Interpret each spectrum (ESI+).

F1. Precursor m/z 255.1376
low (below 5%): [130.159; 171.117 [C13H15+ (loss of C4H4O2)]; 181.101 [C14H13+ (loss of C3H6O2)]; 195.116 [C15H15+ (loss of C2H4O2)]; 199.111 [C14H15O+ (loss of C3H4O)]; 199.147; 209.132 [C16H17+ (loss of CH2O2)]; 213.164; 222.101; 223.044; 227.142 [C16H19O+ (loss of CO)]; 237.128 [C17H17O+ (loss of H2O)]; 237.163; 240.090; 240.112]
top (above 50% of base peak): [255.137 [precursor]]
ID: Ion C17H19O2+, likely [M+H]+ of C17H18O2; structure open. This scan alone may not settle the call. (p = 0.83). Retention 18.3 min.

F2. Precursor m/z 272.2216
low (below 5%): [71.085 [C5H11+]; 85.101 [C6H13+]; 109.101 [C8H13+]]
mid (5-20%): [95.085 [C7H11+]]
top (above 50% of base peak): [90.055 [C3H8NO2+]]
ID: Likely 2-(dodecanoylamino)propanoic acid, CCCCCCCCCCCC(=O)NC(C)C(=O)O or a close isomer (C15H29NO3, [M+H]+). Likely class: Carboxylic acids and derivatives. (p = 0.83). Retention 18.1 min.
Ranked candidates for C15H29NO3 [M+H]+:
- 2-(dodecanoylamino)propanoic acid, CCCCCCCCCCCC(=O)NC(C)C(=O)O, p=0.27
- N-Dodecanoyl-N-methylglycine, CCCCCCCCCCCC(=O)N(C)CC(=O)O, p=0.17
- something else, p=0.56

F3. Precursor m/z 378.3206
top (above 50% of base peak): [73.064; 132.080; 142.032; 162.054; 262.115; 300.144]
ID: Composition C20H44NO5+; not identified further. This scan alone may not settle the call. Retention 18.0 min.

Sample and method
Source given for the study: environmental samples
Acquired on: Q Exactive
Preparation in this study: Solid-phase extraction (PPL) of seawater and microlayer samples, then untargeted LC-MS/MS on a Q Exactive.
Setting: seaspray mesocosm
Extract: solid-phase extraction (PPL)
Material: dissolved organic matter
Data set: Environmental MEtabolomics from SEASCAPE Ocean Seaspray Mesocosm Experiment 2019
Keywords: Environmental Metabolomics, Seaspray Aerosol, DOM, Dissolved Organic Matter, Exometabolome
Repository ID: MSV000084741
